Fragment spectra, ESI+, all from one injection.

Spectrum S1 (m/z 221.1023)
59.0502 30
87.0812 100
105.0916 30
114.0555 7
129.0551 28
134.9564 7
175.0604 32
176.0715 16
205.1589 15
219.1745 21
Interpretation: Tentative composition C9H17O6+. This ion alone may not settle the call. Confidence 0.67. RT 176 s.
Peak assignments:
- 59.0502 C3H7O+
- 87.0812 C5H11O+
- 105.0916 C5H13O2+
- 129.0551 C6H9O3+ (loss of C3H8O3)
- 175.0604 C7H11O5+ (loss of C2H6O)

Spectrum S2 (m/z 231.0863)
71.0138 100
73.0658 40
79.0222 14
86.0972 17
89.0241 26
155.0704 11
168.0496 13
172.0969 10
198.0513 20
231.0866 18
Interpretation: By mass alone: 89.0241 C3H5O3+, 73.0658 C4H9O+, 71.0138 C3H3O2+. RT 184 s.

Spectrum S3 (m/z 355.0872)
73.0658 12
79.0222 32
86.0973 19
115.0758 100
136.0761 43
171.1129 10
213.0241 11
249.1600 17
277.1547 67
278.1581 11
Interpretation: By mass alone: 136.0761 C8H10NO+, 115.0758 C6H11O2+, 86.0973 C5H12N+. Possible markers: 136.0761 (tyrosine immonium), 86.0973 (leucine or isoleucine immonium). RT 177 s.

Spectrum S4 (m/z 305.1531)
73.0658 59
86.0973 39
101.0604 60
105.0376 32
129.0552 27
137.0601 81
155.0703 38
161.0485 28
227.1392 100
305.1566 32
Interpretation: By mass alone: 129.0552 C6H9O3+, 101.0604 C5H9O2+, 86.0973 C5H12N+. Possible markers: 86.0973 (leucine or isoleucine immonium). Ranked ion formulas (unconfirmed): C13H25N2O4S+ (72% of fragment height). RT 179 s.

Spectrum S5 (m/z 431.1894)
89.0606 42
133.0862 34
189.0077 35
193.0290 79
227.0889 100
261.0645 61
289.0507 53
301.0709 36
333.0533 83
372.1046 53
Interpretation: By mass alone: 133.0862 C6H13O3+, 89.0606 C4H9O2+. Possible markers: 133.0862 (polyethylene glycol unit), 89.0606 (polyethylene glycol unit). RT 184 s.

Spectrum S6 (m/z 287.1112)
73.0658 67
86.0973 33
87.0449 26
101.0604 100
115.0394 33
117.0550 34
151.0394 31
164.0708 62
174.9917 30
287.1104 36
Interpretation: By mass alone: 117.0550 C5H9O3+, 115.0394 C5H7O3+, 101.0604 C5H9O2+, 87.0449 C4H7O2+, 86.0973 C5H12N+. Possible markers: 86.0973 (leucine or isoleucine immonium). RT 178 s.

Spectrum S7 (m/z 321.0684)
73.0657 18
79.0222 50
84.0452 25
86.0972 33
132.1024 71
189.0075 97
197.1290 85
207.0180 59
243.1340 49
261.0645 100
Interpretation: By mass alone: 86.0972 C5H12N+, 84.0452 C4H6NO+, 73.0657 C4H9O+. Possible markers: 86.0972 (leucine or isoleucine immonium), 84.0452 (glutamate or glutamine fragment). RT 182 s.

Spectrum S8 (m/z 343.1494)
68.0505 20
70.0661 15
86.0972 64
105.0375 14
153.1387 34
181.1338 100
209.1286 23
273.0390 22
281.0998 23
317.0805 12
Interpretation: By mass alone: 153.1387 C9H17N2+, 86.0972 C5H12N+, 70.0661 C4H8N+. Possible markers: 86.0972 (leucine or isoleucine immonium), 70.0661 (proline immonium). Ranked ion formulas (unconfirmed): C15H23N2O7+ (50% of fragment height). RT 185 s.

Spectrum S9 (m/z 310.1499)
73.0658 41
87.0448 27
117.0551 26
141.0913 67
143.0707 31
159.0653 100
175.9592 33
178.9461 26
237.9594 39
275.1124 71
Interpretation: By mass alone: 143.0707 C7H11O3+, 141.0913 C8H13O2+, 117.0551 C5H9O3+, 87.0448 C4H7O2+. Ranked ion formulas (unconfirmed): C12H24NO8+ (62% of fragment height). RT 181 s.

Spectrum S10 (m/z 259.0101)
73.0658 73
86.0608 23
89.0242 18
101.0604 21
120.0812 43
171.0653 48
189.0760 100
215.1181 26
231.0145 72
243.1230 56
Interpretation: By mass alone: 89.0242 C3H5O3+. RT 175 s.

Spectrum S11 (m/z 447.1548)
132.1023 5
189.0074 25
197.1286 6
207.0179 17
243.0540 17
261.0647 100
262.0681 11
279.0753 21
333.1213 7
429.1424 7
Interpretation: By mass alone: 132.1023 C6H14NO2+. Ranked ion formulas (unconfirmed): C17H27N4O8S+ (95% of fragment height). RT 181 s.

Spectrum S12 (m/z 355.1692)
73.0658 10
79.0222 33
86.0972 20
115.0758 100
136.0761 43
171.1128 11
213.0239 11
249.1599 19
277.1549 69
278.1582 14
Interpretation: By mass alone: 136.0761 C8H10NO+, 115.0758 C6H11O2+, 86.0972 C5H12N+. Possible markers: 136.0761 (tyrosine immonium), 86.0972 (leucine or isoleucine immonium). Ranked ion formulas (unconfirmed): C17H27N2O4S+ (72% of fragment height). RT 177 s.

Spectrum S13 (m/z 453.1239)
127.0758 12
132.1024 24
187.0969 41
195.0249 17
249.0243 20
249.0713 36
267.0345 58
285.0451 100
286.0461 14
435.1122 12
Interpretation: By mass alone: 132.1024 C6H14NO2+, 127.0758 C7H11O2+. RT 181 s.

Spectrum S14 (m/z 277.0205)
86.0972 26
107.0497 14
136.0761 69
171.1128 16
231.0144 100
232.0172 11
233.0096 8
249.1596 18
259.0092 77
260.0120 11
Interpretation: Unassigned. RT 175 s.

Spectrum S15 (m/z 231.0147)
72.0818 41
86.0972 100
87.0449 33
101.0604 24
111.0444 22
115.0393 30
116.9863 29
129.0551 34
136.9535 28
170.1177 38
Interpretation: No annotation. RT 175 s.

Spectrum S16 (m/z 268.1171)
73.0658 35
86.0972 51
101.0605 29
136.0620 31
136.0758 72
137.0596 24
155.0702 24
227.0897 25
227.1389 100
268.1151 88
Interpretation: Losses from the precursor: C5H8O4 to 136.0758. By mass alone: 101.0605 C5H9O2+, 86.0972 C5H12N+, 73.0658 C4H9O+. Possible markers: 86.0972 (leucine or isoleucine immonium). RT 180 s.

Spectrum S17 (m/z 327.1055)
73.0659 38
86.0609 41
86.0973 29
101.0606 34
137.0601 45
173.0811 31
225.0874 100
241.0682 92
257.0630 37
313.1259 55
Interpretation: By mass alone: 101.0606 C5H9O2+, 86.0973 C5H12N+, 86.0609 C4H8NO+. Possible markers: 86.0973 (leucine or isoleucine immonium). RT 182 s.

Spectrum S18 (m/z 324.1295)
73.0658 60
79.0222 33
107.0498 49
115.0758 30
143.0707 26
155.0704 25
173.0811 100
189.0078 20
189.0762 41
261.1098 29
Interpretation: Tentative composition C12H22NO9+. This scan alone may not settle the call. Confidence 0.71. RT 179 s.
Peak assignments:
- 73.0658 C4H9O+
- 107.0498 C7H7O+
- 115.0758 C6H11O2+
- 143.0707 C7H11O3+
- 155.0704 C8H11O3+
- 173.0811 C8H13O4+
- 189.0762 C8H13O5+

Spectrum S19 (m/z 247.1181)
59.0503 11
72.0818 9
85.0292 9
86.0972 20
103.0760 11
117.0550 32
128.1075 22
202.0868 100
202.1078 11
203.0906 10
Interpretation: By mass alone: 128.1075 C7H14NO+, 117.0550 C5H9O3+, 103.0760 C5H11O2+, 86.0972 C5H12N+, 85.0292 C4H5O2+. Possible markers: 86.0972 (leucine or isoleucine immonium). RT 180 s.

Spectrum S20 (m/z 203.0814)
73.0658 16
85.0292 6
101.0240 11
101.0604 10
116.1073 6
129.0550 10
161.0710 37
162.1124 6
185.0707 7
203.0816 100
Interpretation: Likely formula C11H10N2O2 ([M+H]+, ion C11H11N2O2+). RT 184 s.

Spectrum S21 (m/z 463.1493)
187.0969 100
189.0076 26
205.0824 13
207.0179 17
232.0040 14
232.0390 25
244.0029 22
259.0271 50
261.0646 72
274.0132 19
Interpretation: Ranked ion formulas (unconfirmed): C17H27N4O9S+ (96% of fragment height). RT 181 s.

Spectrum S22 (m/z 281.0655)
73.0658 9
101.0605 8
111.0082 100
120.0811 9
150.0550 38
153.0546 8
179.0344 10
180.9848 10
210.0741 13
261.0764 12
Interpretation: Tentative composition C13H13O7+. Confidence 0.58. RT 183 s.
Peak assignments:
- 101.0605 C5H9O2+
- 111.0082 C5H3O3+
- 153.0546 C8H9O3+
- 179.0344 C9H7O4+

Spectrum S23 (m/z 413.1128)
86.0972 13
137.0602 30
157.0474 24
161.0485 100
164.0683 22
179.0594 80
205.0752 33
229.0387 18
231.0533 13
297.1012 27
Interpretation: By mass alone: 86.0972 C5H12N+. RT 179 s.

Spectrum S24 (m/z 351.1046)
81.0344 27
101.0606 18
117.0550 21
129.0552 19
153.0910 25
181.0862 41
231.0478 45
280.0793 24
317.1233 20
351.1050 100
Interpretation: By mass alone: 129.0552 C6H9O3+, 117.0550 C5H9O3+, 101.0606 C5H9O2+, 81.0344 C5H5O+. RT 185 s.

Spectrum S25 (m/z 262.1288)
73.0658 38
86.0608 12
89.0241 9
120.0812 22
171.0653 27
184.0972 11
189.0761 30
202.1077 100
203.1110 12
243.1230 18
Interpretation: Tentative composition C11H20NO6+. The call may need more than this one scan. Confidence 0.54. RT 177 s.
Peak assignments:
- 73.0658 C4H9O+
- 86.0608 C4H8NO+
- 89.0241 C3H5O3+
- 120.0812 C8H10N+
- 171.0653 C8H11O4+ (loss of C3H9NO2)
- 184.0972 C9H14NO3+ (loss of C2H6O3)
- 189.0761 C8H13O5+ (loss of C3H7NO)
- 202.1077 C9H16NO4+ (loss of C2H4O2)

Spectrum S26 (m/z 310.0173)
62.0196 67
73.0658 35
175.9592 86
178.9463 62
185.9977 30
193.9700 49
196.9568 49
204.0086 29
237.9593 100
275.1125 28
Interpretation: By mass alone: 73.0658 C4H9O+. RT 176 s.

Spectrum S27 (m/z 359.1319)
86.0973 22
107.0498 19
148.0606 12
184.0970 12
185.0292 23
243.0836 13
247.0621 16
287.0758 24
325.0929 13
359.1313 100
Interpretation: By mass alone: 107.0498 C7H7O+, 86.0973 C5H12N+. Possible markers: 86.0973 (leucine or isoleucine immonium). RT 178 s.

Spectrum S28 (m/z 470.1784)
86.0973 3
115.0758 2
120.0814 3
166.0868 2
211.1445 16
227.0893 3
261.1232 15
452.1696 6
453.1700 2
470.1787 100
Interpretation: Tentative composition C23H29NNaO8+. This ion alone may not settle the call. RT 184 s.

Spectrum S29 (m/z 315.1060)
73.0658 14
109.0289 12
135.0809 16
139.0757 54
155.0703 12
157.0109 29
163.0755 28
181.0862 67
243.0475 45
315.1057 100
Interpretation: Losses from the precursor: C6H8O6 to 139.0757. By mass alone: 135.0809 C9H11O+, 109.0289 C6H5O2+. RT 180 s.

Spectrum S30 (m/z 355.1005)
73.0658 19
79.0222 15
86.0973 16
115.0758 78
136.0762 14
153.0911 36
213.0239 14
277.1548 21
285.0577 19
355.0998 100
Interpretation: By mass alone: 136.0762 C8H10NO+, 115.0758 C6H11O2+, 86.0973 C5H12N+, 73.0658 C4H9O+. Possible markers: 136.0762 (tyrosine immonium), 86.0973 (leucine or isoleucine immonium). RT 182 s.

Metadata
Source: Fusarium fujikuroi
Mass spectrometer: Q Exactive
Treatment: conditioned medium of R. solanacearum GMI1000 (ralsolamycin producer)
Material: culture extract
Medium: low-nitrogen ICI medium (6 mM NH4NO3)
Title: Fusarium
